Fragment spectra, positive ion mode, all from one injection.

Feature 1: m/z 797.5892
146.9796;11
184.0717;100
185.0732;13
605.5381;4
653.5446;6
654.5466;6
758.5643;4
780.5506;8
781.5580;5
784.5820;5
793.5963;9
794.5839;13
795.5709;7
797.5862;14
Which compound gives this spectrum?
Tentative composition C45H83NO8P+. It comes off at 17.0 min.

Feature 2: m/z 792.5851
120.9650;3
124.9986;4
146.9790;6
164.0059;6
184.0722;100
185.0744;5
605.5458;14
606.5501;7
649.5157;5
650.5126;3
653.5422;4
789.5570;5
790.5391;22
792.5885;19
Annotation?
Tentative composition C46H83NO7P+. A better scan would help confirm this. (p = 0.58). It comes off at 17.0 min.
Peak formulas, by exact mass: 605.5458: C39H73O4+ | 792.5885: C46H83NO7P+ precursor

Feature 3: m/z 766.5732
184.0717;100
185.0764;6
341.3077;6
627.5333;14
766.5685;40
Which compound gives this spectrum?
Tentative composition C44H81NO7P+. Class: Glycerophospholipids. (p = 0.89). It comes off at 17.2 min.
Peak formulas, by exact mass: 627.5333: C41H71O4+ | 766.5685: C44H81NO7P+ precursor

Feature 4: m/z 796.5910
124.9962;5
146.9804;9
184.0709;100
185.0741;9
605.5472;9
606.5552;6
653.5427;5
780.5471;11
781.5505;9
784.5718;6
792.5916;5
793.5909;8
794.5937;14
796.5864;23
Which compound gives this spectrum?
Tentative composition C45H83NO8P+. It comes off at 16.8 min.
Peak formulas, by exact mass: 605.5472: C39H73O4+ | 780.5471: C44H79NO8P+ | 796.5864: C45H83NO8P+ precursor

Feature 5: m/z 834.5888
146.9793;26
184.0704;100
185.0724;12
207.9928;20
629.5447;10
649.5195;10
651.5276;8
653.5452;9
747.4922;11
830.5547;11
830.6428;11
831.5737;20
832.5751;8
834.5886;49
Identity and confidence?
Tentative composition C46H86NNaO8P+. This ion alone may not settle the call. (p = 0.62). It comes off at 16.7 min.
Peak formulas, by exact mass: 649.5195: C43H69O4+ | 747.4922: C41H73NaO8P+ | 834.5886: C46H86NNaO8P+ precursor

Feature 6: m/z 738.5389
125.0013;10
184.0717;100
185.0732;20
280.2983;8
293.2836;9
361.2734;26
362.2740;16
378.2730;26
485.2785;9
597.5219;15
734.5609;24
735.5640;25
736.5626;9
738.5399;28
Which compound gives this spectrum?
Tentative composition C42H77NO7P+. Class: Glycerophospholipids. (p = 0.69). It comes off at 16.7 min.
Peak formulas, by exact mass: 280.2983: C19H38N+ | 293.2836: C20H37O+ | 361.2734: C23H37O3+ | 378.2730: C19H41NO4P+ | 597.5219: C40H69O3+ | 738.5399: C42H77NO7P+ precursor

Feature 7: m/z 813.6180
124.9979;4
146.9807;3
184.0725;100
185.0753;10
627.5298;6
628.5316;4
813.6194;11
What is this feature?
Likely the lipid PC 38:3 (C46H86NO8P, [M+H]+). The selected precursor is its M+1 isotope peak. (p = 0.90). It comes off at 16.7 min.

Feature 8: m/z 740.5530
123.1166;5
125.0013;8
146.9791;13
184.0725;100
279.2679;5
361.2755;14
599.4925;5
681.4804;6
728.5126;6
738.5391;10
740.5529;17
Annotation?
Tentatively the lipid PC O-34:4 (C42H78NO7P, [M+H]+). A better scan would help confirm this. (p = 0.59). It comes off at 17.0 min.
Peak formulas, by exact mass: 123.1166: C9H15+ | 279.2679: C19H35O+ | 681.4804: C39H70O7P+ | 740.5529: C42H79NO7P+ precursor

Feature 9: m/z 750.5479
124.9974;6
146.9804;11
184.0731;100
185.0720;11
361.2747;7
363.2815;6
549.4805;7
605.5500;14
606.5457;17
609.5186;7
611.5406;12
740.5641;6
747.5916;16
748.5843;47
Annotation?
[M+H]+ of C40H80NO7PS; a weak lead is palmitoyl monothiophosphatidylcholine, CCCCCCCCCCCCCCCC(=O)OCC(COP(=O)([O-])OCC[N+](C)(C)C)SC(=O)CCCCCCCCCCCCCCC or something close to it. Class: Glycerophospholipids. (p = 0.61). It comes off at 16.9 min.
Structure candidates for C40H80NO7PS [M+H]+, most likely first: palmitoyl monothiophosphatidylcholine, CCCCCCCCCCCCCCCC(=O)OCC(COP(=O)([O-])OCC[N+](C)(C)C)SC(=O)CCCCCCCCCCCCCCC, p=0.12 | not listed, p=0.88
Peak formulas, by exact mass: 605.5500: C39H73O4+ | 606.5457: C38H72NO4+ | 611.5406: C38H75O3S+

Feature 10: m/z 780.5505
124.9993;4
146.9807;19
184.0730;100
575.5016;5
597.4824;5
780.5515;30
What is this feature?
Tentative composition C42H80NNaO8P+. Class: Glycerophospholipids. (p = 0.62). It comes off at 17.0 min.

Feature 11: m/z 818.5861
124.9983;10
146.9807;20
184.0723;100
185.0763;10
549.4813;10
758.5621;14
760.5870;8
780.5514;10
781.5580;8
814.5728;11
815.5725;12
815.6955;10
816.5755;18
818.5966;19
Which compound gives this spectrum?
Tentatively the lipid PC 36:2;O2 (C44H84NO10P, [M+H]+). (p = 0.61). It comes off at 17.0 min.
Peak formulas, by exact mass: 758.5621: C42H81NO8P+ | 818.5966: C44H85NO10P+ precursor

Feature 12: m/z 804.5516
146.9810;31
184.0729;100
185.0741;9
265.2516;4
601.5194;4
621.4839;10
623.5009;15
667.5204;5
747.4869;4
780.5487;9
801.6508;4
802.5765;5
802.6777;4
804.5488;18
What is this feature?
Likely the lipid PC 38:7 (C46H78NO8P, [M+H]+). (p = 0.89). It comes off at 16.9 min.

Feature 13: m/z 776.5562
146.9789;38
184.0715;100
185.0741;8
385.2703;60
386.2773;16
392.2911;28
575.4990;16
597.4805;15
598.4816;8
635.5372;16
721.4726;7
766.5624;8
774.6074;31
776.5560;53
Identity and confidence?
Ion formula C45H79NO7P+; adduct and structure open. Class: Glycerophospholipids. A better scan would help confirm this. (p = 0.92). It comes off at 16.8 min.
Peak formulas, by exact mass: 386.2773: C21H41NO3P+ | 575.4990: C37H67O4+ | 635.5372: C43H71O3+ | 776.5560: C45H79NO7P+ precursor

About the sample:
Organism: Homo sapiens
Acquired on: maXis
Extract: ethyl acetate:methanol:water 2:2:1
Material: lung tissue
Clinical group: cystic fibrosis
Study: Cystic Fibrosis Human lung tissue
Keywords: cystic fibrosis, human tissue, lung
